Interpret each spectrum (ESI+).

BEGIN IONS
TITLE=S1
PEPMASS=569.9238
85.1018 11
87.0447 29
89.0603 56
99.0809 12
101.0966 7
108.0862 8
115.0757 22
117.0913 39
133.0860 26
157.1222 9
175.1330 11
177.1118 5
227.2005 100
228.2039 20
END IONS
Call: Low-mass fragments fit 117.0913 C6H13O2+, 115.0757 C6H11O2+, 101.0966 C6H13O+, 99.0809 C6H11O+, 89.0603 C4H9O2+, 87.0447 C4H7O2+, 85.1018 C6H13+. Commonly read as 89.0603 (polyethylene glycol unit), though other structures fit. Retention time: 1633 s.

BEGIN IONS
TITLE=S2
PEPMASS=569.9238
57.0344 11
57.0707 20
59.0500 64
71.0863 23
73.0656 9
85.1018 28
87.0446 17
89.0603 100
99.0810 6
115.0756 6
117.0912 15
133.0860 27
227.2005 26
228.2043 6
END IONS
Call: Low-mass fragments fit 117.0912 C6H13O2+, 115.0756 C6H11O2+, 99.0810 C6H11O+, 89.0603 C4H9O2+, 87.0446 C4H7O2+, 85.1018 C6H13+, 73.0656 C4H9O+, 71.0863 C5H11+, 59.0500 C3H7O+, 57.0707 C4H9+. Commonly read as 89.0603 (polyethylene glycol unit), though other structures fit. Retention time: 1633 s.

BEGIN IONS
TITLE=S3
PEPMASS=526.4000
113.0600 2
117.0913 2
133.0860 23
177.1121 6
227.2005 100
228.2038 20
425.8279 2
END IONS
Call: Unassigned. Retention time: 1633 s.

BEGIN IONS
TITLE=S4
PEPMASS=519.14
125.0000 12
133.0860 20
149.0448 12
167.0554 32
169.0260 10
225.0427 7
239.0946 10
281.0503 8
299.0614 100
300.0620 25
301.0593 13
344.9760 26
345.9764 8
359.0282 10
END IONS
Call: Likely siloxane background ion. Retention time: 1634 s.

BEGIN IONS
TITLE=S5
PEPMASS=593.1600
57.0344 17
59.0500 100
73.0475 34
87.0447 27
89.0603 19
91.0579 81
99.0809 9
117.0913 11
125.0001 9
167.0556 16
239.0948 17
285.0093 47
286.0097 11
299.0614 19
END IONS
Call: Likely siloxane background ion. Retention time: 1634 s.

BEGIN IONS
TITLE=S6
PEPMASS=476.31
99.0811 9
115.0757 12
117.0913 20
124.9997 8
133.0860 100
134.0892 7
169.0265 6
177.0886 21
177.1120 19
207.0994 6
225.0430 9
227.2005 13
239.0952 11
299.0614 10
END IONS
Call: Low-mass fragments fit 117.0913 C6H13O2+, 115.0757 C6H11O2+, 99.0811 C6H11O+. Retention time: 1634 s.

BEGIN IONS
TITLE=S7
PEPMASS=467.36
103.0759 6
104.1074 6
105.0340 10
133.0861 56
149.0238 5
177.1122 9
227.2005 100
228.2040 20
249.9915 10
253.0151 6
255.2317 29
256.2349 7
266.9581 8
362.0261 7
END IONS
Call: Low-mass fragments fit 104.1074 C5H14NO+, 103.0759 C5H11O2+. Retention time: 1635 s.

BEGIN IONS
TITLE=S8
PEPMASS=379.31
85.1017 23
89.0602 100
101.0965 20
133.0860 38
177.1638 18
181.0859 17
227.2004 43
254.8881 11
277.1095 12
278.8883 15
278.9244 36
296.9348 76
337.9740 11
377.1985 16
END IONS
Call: Low-mass fragments fit 101.0965 C6H13O+, 89.0602 C4H9O2+, 85.1017 C6H13+. Commonly read as 89.0602 (polyethylene glycol unit), though other structures fit. Retention time: 1635 s.

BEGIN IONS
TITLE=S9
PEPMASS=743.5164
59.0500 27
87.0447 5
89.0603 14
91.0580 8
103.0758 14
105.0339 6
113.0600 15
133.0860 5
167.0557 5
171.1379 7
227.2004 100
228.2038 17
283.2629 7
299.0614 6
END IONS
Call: Low-mass fragments fit 113.0600 C6H9O2+, 103.0758 C5H11O2+, 89.0603 C4H9O2+, 87.0447 C4H7O2+, 59.0500 C3H7O+. Retention time: 1635 s.

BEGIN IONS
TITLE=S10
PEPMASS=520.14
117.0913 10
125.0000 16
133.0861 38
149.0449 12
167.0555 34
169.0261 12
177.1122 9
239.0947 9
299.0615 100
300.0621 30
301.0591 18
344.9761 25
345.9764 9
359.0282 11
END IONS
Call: Likely siloxane background ion. Retention time: 1635 s.

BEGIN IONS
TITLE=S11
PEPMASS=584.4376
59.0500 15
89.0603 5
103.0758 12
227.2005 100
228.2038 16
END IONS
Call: Low-mass fragments fit 103.0758 C5H11O2+, 59.0500 C3H7O+. Retention time: 1636 s.

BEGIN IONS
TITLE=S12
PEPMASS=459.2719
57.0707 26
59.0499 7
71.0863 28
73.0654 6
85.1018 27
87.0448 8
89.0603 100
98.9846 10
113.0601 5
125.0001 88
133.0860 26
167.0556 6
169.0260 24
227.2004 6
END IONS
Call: Low-mass fragments fit 113.0601 C6H9O2+, 89.0603 C4H9O2+, 87.0448 C4H7O2+, 85.1018 C6H13+, 73.0654 C4H9O+, 71.0863 C5H11+, 59.0499 C3H7O+, 57.0707 C4H9+. Commonly read as 89.0603 (polyethylene glycol unit), though other structures fit. Retention time: 1636 s.

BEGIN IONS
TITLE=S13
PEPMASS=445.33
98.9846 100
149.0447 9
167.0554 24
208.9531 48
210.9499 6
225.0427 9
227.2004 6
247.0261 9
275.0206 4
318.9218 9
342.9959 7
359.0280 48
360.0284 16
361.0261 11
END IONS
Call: Likely siloxane background ion. Retention time: 1636 s.

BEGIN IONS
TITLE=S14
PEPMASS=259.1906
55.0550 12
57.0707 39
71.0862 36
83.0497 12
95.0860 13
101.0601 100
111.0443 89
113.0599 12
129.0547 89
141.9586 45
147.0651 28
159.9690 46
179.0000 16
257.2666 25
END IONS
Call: Low-mass fragments fit 113.0599 C6H9O2+, 101.0601 C5H9O2+, 95.0860 C7H11+, 83.0497 C5H7O+, 71.0862 C5H11+, 57.0707 C4H9+, 55.0550 C4H7+. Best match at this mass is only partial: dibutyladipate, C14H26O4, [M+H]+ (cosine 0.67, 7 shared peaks). Retention time: 1637 s.

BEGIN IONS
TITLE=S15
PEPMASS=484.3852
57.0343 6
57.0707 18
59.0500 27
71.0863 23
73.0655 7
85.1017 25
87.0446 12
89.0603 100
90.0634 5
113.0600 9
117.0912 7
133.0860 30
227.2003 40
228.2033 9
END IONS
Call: Low-mass fragments fit 117.0912 C6H13O2+, 113.0600 C6H9O2+, 89.0603 C4H9O2+, 87.0446 C4H7O2+, 85.1017 C6H13+, 73.0655 C4H9O+, 71.0863 C5H11+, 59.0500 C3H7O+, 57.0707 C4H9+, 57.0343 C3H5O+. Commonly read as 89.0603 (polyethylene glycol unit), though other structures fit. Retention time: 1637 s.

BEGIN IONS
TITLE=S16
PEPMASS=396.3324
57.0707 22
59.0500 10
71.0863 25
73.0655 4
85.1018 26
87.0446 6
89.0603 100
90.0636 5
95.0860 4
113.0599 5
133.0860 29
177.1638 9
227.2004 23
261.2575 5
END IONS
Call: Low-mass fragments fit 113.0599 C6H9O2+, 89.0603 C4H9O2+, 87.0446 C4H7O2+, 85.1018 C6H13+, 71.0863 C5H11+, 59.0500 C3H7O+. Commonly read as 89.0603 (polyethylene glycol unit), though other structures fit. Retention time: 1637 s.

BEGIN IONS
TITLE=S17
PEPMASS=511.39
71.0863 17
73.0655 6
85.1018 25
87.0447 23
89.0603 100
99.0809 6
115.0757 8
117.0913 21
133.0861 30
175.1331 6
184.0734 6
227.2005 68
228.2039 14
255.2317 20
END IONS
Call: Low-mass fragments fit 117.0913 C6H13O2+, 115.0757 C6H11O2+, 99.0809 C6H11O+, 89.0603 C4H9O2+, 87.0447 C4H7O2+, 85.1018 C6H13+, 73.0655 C4H9O+, 71.0863 C5H11+. Commonly read as 89.0603 (polyethylene glycol unit), though other structures fit. Retention time: 1637 s.

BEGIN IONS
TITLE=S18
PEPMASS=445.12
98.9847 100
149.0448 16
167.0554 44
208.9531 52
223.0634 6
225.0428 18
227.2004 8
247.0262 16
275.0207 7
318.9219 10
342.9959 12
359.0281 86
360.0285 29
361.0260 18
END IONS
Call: Likely siloxane background ion. Retention time: 1638 s.

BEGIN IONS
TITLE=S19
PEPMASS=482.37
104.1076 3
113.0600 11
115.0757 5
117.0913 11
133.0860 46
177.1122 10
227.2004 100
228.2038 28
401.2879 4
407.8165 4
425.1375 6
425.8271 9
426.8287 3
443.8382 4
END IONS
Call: Low-mass fragments fit 117.0913 C6H13O2+, 113.0600 C6H9O2+. Retention time: 1638 s.

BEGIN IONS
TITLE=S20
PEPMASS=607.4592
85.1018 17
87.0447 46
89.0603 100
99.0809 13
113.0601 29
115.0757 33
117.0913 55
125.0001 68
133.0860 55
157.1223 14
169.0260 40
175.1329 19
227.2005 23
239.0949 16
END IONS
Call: Low-mass fragments fit 117.0913 C6H13O2+, 115.0757 C6H11O2+, 113.0601 C6H9O2+, 99.0809 C6H11O+, 89.0603 C4H9O2+, 87.0447 C4H7O2+, 85.1018 C6H13+. Commonly read as 89.0603 (polyethylene glycol unit), though other structures fit. Retention time: 1638 s.

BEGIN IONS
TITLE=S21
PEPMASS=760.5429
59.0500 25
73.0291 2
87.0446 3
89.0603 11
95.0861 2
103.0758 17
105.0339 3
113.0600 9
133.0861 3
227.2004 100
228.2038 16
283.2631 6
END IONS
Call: Low-mass fragments fit 113.0600 C6H9O2+, 103.0758 C5H11O2+, 89.0603 C4H9O2+, 59.0500 C3H7O+. Retention time: 1638 s.

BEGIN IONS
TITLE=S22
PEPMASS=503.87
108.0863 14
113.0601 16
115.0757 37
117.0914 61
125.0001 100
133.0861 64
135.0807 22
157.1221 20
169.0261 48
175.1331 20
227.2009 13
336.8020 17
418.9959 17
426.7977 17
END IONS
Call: Low-mass fragments fit 135.0807 C9H11O+, 117.0914 C6H13O2+, 115.0757 C6H11O2+, 113.0601 C6H9O2+. Retention time: 1639 s.

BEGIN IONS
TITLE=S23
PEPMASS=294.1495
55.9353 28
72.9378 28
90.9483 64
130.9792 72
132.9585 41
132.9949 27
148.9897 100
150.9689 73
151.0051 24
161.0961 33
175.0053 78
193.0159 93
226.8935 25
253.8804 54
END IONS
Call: Not annotated. Retention time: 1639 s.

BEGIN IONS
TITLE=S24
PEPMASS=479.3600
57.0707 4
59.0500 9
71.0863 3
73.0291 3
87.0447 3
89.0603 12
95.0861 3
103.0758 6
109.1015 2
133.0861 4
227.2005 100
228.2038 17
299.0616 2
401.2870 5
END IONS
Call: Low-mass fragments fit 103.0758 C5H11O2+, 89.0603 C4H9O2+, 59.0500 C3H7O+. Retention time: 1640 s.

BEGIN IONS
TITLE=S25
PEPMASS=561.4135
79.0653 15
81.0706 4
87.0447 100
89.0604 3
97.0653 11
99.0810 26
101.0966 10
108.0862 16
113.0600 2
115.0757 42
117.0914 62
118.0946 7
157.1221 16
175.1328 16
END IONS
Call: Low-mass fragments fit 117.0914 C6H13O2+, 115.0757 C6H11O2+, 101.0966 C6H13O+, 99.0810 C6H11O+, 97.0653 C6H9O+, 87.0447 C4H7O2+. Retention time: 1640 s.

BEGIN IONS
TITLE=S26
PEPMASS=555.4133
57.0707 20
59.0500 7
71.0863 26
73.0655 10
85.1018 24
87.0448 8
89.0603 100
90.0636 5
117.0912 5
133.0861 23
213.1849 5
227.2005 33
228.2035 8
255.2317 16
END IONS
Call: Low-mass fragments fit 89.0603 C4H9O2+, 87.0448 C4H7O2+, 85.1018 C6H13+, 73.0655 C4H9O+, 71.0863 C5H11+, 59.0500 C3H7O+. Commonly read as 89.0603 (polyethylene glycol unit), though other structures fit. Retention time: 1640 s.

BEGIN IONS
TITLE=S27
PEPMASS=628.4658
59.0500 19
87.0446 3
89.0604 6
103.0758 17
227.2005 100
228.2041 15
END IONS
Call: Low-mass fragments fit 103.0758 C5H11O2+, 89.0604 C4H9O2+. Retention time: 1640 s.

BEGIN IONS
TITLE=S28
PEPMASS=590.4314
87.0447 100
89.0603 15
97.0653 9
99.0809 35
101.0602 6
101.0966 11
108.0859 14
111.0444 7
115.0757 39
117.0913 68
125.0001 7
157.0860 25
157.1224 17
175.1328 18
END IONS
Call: Low-mass fragments fit 117.0913 C6H13O2+, 115.0757 C6H11O2+, 111.0444 C6H7O2+, 101.0966 C6H13O+, 101.0602 C5H9O2+, 99.0809 C6H11O+, 97.0653 C6H9O+, 89.0603 C4H9O2+, 87.0447 C4H7O2+. Commonly read as 89.0603 (polyethylene glycol unit), though other structures fit. Retention time: 1640 s.

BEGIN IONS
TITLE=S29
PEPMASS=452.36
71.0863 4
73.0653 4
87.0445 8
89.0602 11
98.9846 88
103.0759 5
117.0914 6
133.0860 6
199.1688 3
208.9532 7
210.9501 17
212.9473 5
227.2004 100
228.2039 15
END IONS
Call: Low-mass fragments fit 117.0914 C6H13O2+, 103.0759 C5H11O2+, 89.0602 C4H9O2+, 87.0445 C4H7O2+. Retention time: 1641 s.

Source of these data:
Organism: Theonella swinhoei
Acquired on: Q Exactive
Sample: strain: yellow chemotype; material: whole sponge
Title: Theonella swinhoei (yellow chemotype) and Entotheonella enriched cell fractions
